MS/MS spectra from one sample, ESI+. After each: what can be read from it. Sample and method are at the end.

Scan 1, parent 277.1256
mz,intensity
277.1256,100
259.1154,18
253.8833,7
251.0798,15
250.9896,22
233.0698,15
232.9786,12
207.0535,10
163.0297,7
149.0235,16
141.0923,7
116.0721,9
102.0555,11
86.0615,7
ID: Neutral losses: H2O to 259.1154. Ion formula probably C10H22NaO7+. This scan alone may not settle the call. tR 0.6 min.

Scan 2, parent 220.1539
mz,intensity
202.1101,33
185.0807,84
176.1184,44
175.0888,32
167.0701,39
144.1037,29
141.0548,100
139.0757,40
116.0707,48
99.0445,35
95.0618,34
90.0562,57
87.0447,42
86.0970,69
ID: Ion formula probably C10H22NO4+. This scan alone may not settle the call. tR 0.6 min.

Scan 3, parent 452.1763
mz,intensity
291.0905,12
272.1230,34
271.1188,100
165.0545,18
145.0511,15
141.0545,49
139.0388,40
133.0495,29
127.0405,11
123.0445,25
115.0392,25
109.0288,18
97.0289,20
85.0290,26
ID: Tentatively COc1cc(OC2OC(COC3OCC(O)(CO)C3O)C(O)C(O)C2O)ccc1O or a related isomer (C18H26O12, [M+NH4]+). tR 0.6 min.

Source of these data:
Listed for the study as a whole: Homo sapiens, environmental samples
Acquired on: Orbitrap (Q-Exactive)
Study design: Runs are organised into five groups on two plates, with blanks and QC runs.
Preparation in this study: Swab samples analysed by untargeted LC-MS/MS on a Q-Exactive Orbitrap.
Material: swab
